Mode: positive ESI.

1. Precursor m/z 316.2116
71.049[27] "C4H7O+"
74.060[25]
81.070[20] "C6H9+"
93.070[17] "C7H9+"
95.049[32] "C6H7O+"
95.086[18] "C7H11+"
99.044[50] "C5H7O2+"
105.034[18] "C7H5O+"
107.086[17] "C8H11+"
111.044[25] "C6H7O2+"
123.080[16]
125.096[24]
127.112[61] "C8H15O+"
149.060[75] "C9H9O2+"
155.107[56] "C9H15O2+"
177.091[27]
195.102[41]
200.092[18] "C9H14NO4+"
245.154[35] "C16H21O2+ (H9NO3 lost)"
263.164[60] "C16H23O3+ (2 H2O + NH3 lost)"
281.174[100] "C16H25O4+ (H2O + NH3 lost)"
282.178[21]
Which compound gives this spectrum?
Ion formula probably C16H30NO5+. Observed at 164 s.

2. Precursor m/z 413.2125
59.050[12] "C3H7O+"
71.049[14] "C4H7O+"
81.070[14] "C6H9+"
93.070[14] "C7H9+"
95.049[17] "C6H7O+"
95.086[16] "C7H11+"
99.044[39] "C5H7O2+"
107.086[20] "C8H11+"
109.065[20] "C7H9O+"
111.080[12] "C7H11O+"
123.080[19]
125.096[27]
127.075[17] "C7H11O2+"
127.112[12] "C8H15O+"
135.080[13]
149.096[15]
153.091[15] "C9H13O2+"
165.091[14] "C10H13O2+"
183.102[16] "C10H15O3+"
197.079[14] "C8H14NaO4+"
209.117[17] "C12H17O3+"
413.214[100] "C19H34NaO8+ (precursor)"
What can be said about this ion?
Ion formula probably C19H34NaO8+. This ion alone may not settle the call. Observed at 164 s.

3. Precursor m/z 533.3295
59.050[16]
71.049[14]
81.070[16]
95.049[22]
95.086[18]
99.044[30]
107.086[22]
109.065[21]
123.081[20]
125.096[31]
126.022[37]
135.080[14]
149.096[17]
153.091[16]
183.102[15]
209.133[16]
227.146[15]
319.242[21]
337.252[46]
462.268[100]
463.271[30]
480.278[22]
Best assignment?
By mass alone: 107.086 C8H11+, 95.086 C7H11+, 81.070 C6H9+, 59.050 C3H7O+. Observed at 165 s.

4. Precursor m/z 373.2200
55.055[39] "C4H7+"
67.055[12] "C5H7+"
69.070[19] "C5H9+"
79.054[17] "C6H7+"
81.070[12] "C6H9+"
83.086[100] "C6H11+"
93.070[13] "C7H9+"
97.101[48] "C7H13+"
99.044[11] "C5H7O2+"
107.086[26] "C8H11+"
111.080[43] "C7H11O+"
125.096[61]
129.091[16] "C7H13O2+"
157.086[18] "C8H13O3+"
175.097[40] "C8H15O4+"
189.112[17] "C9H17O4+"
193.159[13] "C13H21O+"
211.169[18] "C13H23O2+"
245.138[14] "C12H21O5+"
293.210[17] "C18H29O3+ (CH4O4 lost)"
311.221[21] "C18H31O4+ (CH2O3 lost)"
373.223[23] "C19H33O7+ (precursor)"
Identity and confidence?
C19H33O7+; most likely C19H32O7 as [M+H]+. No structure assigned. Observed at 165 s.

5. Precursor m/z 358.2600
71.049[43] "C4H7O+"
81.070[38] "C6H9+"
93.070[39] "C7H9+"
95.049[32] "C6H7O+"
95.086[54] "C7H11+"
97.065[30] "C6H9O+"
99.044[54] "C5H7O2+"
107.086[50] "C8H11+"
109.065[39] "C7H9O+"
111.080[31] "C7H11O+"
123.080[35]
125.096[58]
127.112[73] "C8H15O+"
133.101[30]
135.080[33]
153.091[37] "C9H13O2+"
155.107[69] "C9H15O2+"
183.102[37] "C10H15O3+"
209.117[100]
295.190[71] "C17H27O4+ (C2H9NO lost)"
305.174[34]
323.185[50]
Annotation?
Ion formula probably C19H36NO5+. Observed at 165 s.

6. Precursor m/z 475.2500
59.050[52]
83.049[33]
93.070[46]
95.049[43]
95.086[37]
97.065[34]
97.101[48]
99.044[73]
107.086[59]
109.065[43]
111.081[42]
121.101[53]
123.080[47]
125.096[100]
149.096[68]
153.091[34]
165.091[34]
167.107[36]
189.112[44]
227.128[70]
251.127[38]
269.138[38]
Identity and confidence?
By mass alone: 107.086 C8H11+, 97.101 C7H13+, 95.086 C7H11+, 93.070 C7H9+, 59.050 C3H7O+. Tentative formulas, best first: C30H35O5+ (score 0.10, explains 100%). Observed at 165 s.

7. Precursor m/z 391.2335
55.055[31] "C4H7+"
69.070[14] "C5H9+"
83.086[100] "C6H11+"
93.070[13] "C7H9+"
97.101[54] "C7H13+"
107.086[19] "C8H11+"
111.080[51] "C7H11O+"
125.096[67]
129.091[27] "C7H13O2+"
157.086[26] "C8H13O3+"
171.102[14] "C9H15O3+"
175.097[41] "C8H15O4+"
189.112[44] "C9H17O4+"
203.128[19] "C10H19O4+"
213.112[24] "C11H17O4+"
217.143[22] "C11H21O4+"
227.128[29] "C12H19O4+"
231.123[22] "C11H19O5+"
245.138[58] "C12H21O5+"
355.212[24] "C19H31O6+ (2 H2O lost)"
373.223[69] "C19H33O7+ (H2O lost)"
374.226[18]
What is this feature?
Ion formula probably C19H35O8+. Observed at 166 s.

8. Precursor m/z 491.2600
59.050[19] "C3H7O+"
81.070[20] "C6H9+"
83.049[17] "C5H7O+"
93.070[16] "C7H9+"
95.049[17] "C6H7O+"
95.086[19] "C7H11+"
99.044[28] "C5H7O2+"
107.086[22] "C8H11+"
109.065[18] "C7H9O+"
111.080[19] "C7H11O+"
121.101[16]
123.080[24]
125.096[41]
149.096[30]
153.091[18] "C9H13O2+"
167.107[19] "C10H15O2+"
189.113[18] "C9H17O4+"
213.112[22] "C11H17O4+"
227.128[48] "C12H19O4+"
245.138[28] "C12H21O5+"
457.244[17]
491.264[100] "C25H40NaO8+ (precursor)"
Best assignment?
C25H40NaO8+; most likely C25H40O8 as [M+Na]+. No structure assigned. Observed at 167 s.

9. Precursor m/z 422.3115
67.055[28] "C5H7+"
81.070[29] "C6H9+"
83.086[11] "C6H11+"
93.070[21] "C7H9+"
95.086[15] "C7H11+"
99.080[10] "C6H11O+"
107.086[15] "C8H11+"
109.101[40] "C8H13+"
133.101[12]
149.133[26] "C11H17+"
155.107[20] "C9H15O2+"
159.117[22] "C12H15+"
173.117[27] "C9H17O3+"
177.127[23] "C12H17O+"
179.143[11] "C12H19O+"
195.138[11] "C12H19O2+"
229.144[100] "C12H21O4+"
230.147[14]
269.175[79]
270.178[13]
277.216[19] "C18H29O2+"
351.253[20] "C21H35O4+ (H9NO3 lost)"
What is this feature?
Probably MG 18:1;O3, C21H40O7, as [M+NH4]+. Observed at 167 s.

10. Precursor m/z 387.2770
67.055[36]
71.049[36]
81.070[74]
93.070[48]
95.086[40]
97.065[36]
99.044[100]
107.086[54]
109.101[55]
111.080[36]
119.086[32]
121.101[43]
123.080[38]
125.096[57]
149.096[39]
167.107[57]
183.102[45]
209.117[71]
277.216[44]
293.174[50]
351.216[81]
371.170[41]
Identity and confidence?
By mass alone: 119.086 C9H11+, 109.101 C8H13+, 107.086 C8H11+, 95.086 C7H11+, 93.070 C7H9+, 81.070 C6H9+, 67.055 C5H7+. Observed at 168 s.

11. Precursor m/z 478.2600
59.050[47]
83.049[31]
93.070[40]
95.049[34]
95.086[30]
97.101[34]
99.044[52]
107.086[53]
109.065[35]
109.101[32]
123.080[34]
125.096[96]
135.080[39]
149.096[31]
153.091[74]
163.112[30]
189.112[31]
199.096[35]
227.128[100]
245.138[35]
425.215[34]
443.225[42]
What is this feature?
Losses from the precursor: H2O + NH3 to 443.225. By mass alone: 109.101 C8H13+, 107.086 C8H11+, 97.101 C7H13+, 95.086 C7H11+, 93.070 C7H9+, 59.050 C3H7O+. Tentative formulas, best first: C26H40NO5S+ (score 0.22, explains 100%); C29H36NO5+ (score 0.19, explains 91%). Observed at 168 s.

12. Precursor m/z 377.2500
55.055[31] "C4H7+"
59.050[13] "C3H7O+"
67.055[13] "C5H7+"
69.070[10] "C5H9+"
79.054[26] "C6H7+"
81.070[20] "C6H9+"
83.086[26] "C6H11+"
95.086[16] "C7H11+"
97.101[73] "C7H13+"
99.044[10] "C5H7O2+"
107.086[35] "C8H11+"
109.065[11] "C7H9O+"
125.096[100]
127.112[13] "C8H15O+"
143.107[31] "C8H15O2+"
153.091[10] "C9H13O2+"
155.107[13] "C9H15O2+"
199.133[11] "C11H19O3+"
217.144[73] "C11H21O4+"
218.147[10]
359.244[59] "C19H35O6+ (H2O lost)"
360.248[15]
Annotation?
Ion formula probably C19H37O7+. Observed at 169 s.

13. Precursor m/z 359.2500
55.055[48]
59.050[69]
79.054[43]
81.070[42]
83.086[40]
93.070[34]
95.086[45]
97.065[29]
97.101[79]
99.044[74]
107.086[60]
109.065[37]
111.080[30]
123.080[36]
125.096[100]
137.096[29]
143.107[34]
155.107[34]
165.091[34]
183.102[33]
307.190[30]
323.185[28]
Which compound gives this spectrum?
By mass alone: 107.086 C8H11+, 97.101 C7H13+, 95.086 C7H11+, 93.070 C7H9+, 83.086 C6H11+, 81.070 C6H9+, 79.054 C6H7+, 59.050 C3H7O+, 55.055 C4H7+. Observed at 169 s.

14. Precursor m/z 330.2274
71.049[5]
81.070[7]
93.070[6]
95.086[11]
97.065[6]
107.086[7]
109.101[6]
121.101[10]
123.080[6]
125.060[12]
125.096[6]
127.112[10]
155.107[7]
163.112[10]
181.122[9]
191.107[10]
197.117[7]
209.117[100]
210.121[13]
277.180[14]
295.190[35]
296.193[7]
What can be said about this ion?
C17H32NO5+; most likely C17H28O5 as [M+NH4]+. No structure assigned. Much of the strong signal is not assigned to this ion. Observed at 170 s.

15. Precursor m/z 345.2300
59.050[25] "C3H7O+"
71.049[21] "C4H7O+"
81.070[22] "C6H9+"
93.070[23] "C7H9+"
95.086[22] "C7H11+"
97.065[21] "C6H9O+"
99.044[25] "C5H7O2+"
99.080[21] "C6H11O+"
107.086[29] "C8H11+"
109.101[19] "C8H13+"
121.101[20]
123.080[19]
125.096[26]
127.112[31] "C8H15O+"
149.096[32]
151.112[21] "C10H15O+"
155.107[30] "C9H15O2+"
163.112[100] "C11H15O+"
223.133[21]
249.185[93] "C16H25O2+ (C2H8O4 lost)"
291.194[22] "C18H27O3+ (3 H2O lost)"
309.204[20] "C18H29O4+ (2 H2O lost)"
Identity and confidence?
C18H33O6+; most likely C18H32O6 as [M+H]+. No structure assigned. Observed at 170 s.
Candidates for C18H32O6 [M+H]+, with the chance of each: delta10-13-PhytoF, CCC1OC(C(O)C=CC(O)CCCCCCCC(=O)O)CC1O, p=0.06; delta14-9-PhytoF, CCC(O)C=CC(O)C1CC(O)C(CCCCCCCC(=O)O)O1, p=0.04; none of these, p=0.90

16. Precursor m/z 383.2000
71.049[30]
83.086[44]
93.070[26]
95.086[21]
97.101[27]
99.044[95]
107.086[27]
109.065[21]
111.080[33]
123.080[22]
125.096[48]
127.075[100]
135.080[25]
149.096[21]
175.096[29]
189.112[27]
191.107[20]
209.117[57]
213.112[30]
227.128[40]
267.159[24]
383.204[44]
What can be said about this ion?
By mass alone: 107.086 C8H11+, 97.101 C7H13+, 95.086 C7H11+, 93.070 C7H9+, 83.086 C6H11+. Tentative formulas, best first: C19H31N2O4S+ (score 0.22, explains 100%). Observed at 170 s.

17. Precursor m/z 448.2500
79.054[7] "C6H7+"
81.070[17] "C6H9+"
83.086[7] "C6H11+"
95.086[14] "C7H11+"
97.101[22] "C7H13+"
105.070[7] "C8H9+"
107.086[11] "C8H11+"
123.080[51]
125.096[39]
141.091[14] "C8H13O2+"
151.075[15] "C9H11O2+"
153.091[6] "C9H13O2+"
169.086[9] "C9H13O3+"
171.102[10] "C9H15O3+"
187.097[18] "C9H15O4+"
189.112[36] "C9H17O4+"
227.128[100] "C12H19O4+"
228.131[13]
243.123[30] "C12H19O5+"
245.138[41] "C12H21O5+"
413.217[36] "C21H33O8+ (H2O + NH3 lost)"
414.220[9]
Annotation?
Ion formula probably C21H38NO9+. Observed at 171 s.

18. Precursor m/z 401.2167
55.055[30] "C4H7+"
67.055[8] "C5H7+"
69.070[15] "C5H9+"
83.086[100] "C6H11+"
93.070[9] "C7H9+"
97.101[55] "C7H13+"
99.044[14] "C5H7O2+"
107.086[16] "C8H11+"
111.080[45] "C7H11O+"
125.096[67]
129.091[8] "C7H13O2+"
135.080[9]
139.076[10] "C8H11O2+"
153.091[7] "C9H13O2+"
157.086[24] "C8H13O3+"
171.102[11] "C9H15O3+"
175.097[42] "C8H15O4+"
189.112[41] "C9H17O4+"
213.112[22] "C11H17O4+"
227.128[25] "C12H19O4+"
383.206[8] "C20H31O7+ (H2O lost)"
401.218[39] "C20H33O8+ (precursor)"
What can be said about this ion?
Ion formula probably C20H33O8+. Observed at 171 s.

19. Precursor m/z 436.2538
55.054[9] "C4H7+"
83.084[45]
97.100[30]
107.084[8]
111.080[26] "C7H11O+"
125.096[51]
139.075[10] "C8H11O2+"
157.086[33] "C8H13O3+"
171.102[17] "C9H15O3+"
175.097[38] "C8H15O4+"
189.112[49] "C9H17O4+"
213.112[86] "C11H17O4+"
214.116[11]
227.128[100] "C12H19O4+"
228.131[13]
231.123[69] "C11H19O5+"
232.126[8]
245.138[72] "C12H21O5+"
246.142[10]
383.207[23] "C20H31O7+ (2 H2O + NH3 lost)"
401.217[70] "C20H33O8+ (H2O + NH3 lost)"
402.220[20]
Best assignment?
Ion formula probably C20H38NO9+. Observed at 171 s.

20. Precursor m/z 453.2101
81.070[6] "C6H9+"
93.070[5] "C7H9+"
95.049[5] "C6H7O+"
95.086[6] "C7H11+"
97.101[6] "C7H13+"
99.044[9] "C5H7O2+"
107.086[8] "C8H11+"
109.065[6] "C7H9O+"
123.080[8]
125.096[15]
135.081[5]
149.096[4]
153.091[5] "C9H13O2+"
165.091[6] "C10H13O2+"
189.112[6] "C9H17O4+"
209.079[70] "C9H14NaO4+"
210.082[7]
265.105[16] "C12H18NaO5+"
267.120[6] "C12H20NaO5+"
335.183[6] "C17H28NaO5+"
336.186[12]
453.208[100] "C21H34NaO9+ (precursor)"
Which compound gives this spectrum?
C21H34NaO9+; most likely C21H34O9 as [M+Na]+. No structure assigned. Observed at 172 s.

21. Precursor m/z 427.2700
59.050[100] "C3H7O+"
71.049[12] "C4H7O+"
81.070[13] "C6H9+"
83.049[16] "C5H7O+"
93.070[13] "C7H9+"
95.049[13] "C6H7O+"
95.086[10] "C7H11+"
97.065[9] "C6H9O+"
97.101[9] "C7H13+"
99.044[24] "C5H7O2+"
99.080[10] "C6H11O+"
107.086[17] "C8H11+"
109.065[27] "C7H9O+"
111.080[9] "C7H11O+"
123.080[12]
125.096[22]
127.075[14] "C7H11O2+"
137.096[9] "C9H13O+"
143.107[9] "C8H15O2+"
153.091[8] "C9H13O2+"
165.091[11] "C10H13O2+"
183.102[12] "C10H15O3+"
What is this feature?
Ion formula probably C23H39O7+. A better scan would help confirm this. Observed at 172 s.

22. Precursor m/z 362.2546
71.049[13] "C4H7O+"
81.070[12] "C6H9+"
93.070[14] "C7H9+"
95.086[17] "C7H11+"
97.065[12] "C6H9O+"
99.044[12] "C5H7O2+"
99.080[12] "C6H11O+"
107.086[17] "C8H11+"
109.065[13] "C7H9O+"
109.101[12] "C8H13+"
111.080[13] "C7H11O+"
123.080[15]
125.096[16]
127.112[21] "C8H15O+"
145.101[12] "C11H13+"
151.112[17] "C10H15O+"
155.107[24] "C9H15O2+"
163.112[63] "C11H15O+"
231.174[13] "C16H23O+"
249.185[100] "C16H25O2+"
250.188[18]
327.217[26] "C18H31O5+ (H2O + NH3 lost)"
Best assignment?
C18H36NO6+; most likely C18H32O6 as [M+NH4]+. No structure assigned. Observed at 172 s.

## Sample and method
Source: Homo sapiens
MS platform: Q Exactive
Study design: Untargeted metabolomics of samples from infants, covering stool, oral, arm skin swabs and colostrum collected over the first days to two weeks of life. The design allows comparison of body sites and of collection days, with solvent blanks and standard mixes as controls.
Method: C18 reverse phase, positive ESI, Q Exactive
Extract: ethanol-water (9:1)
Time: day 7
Material: oral cavity swab
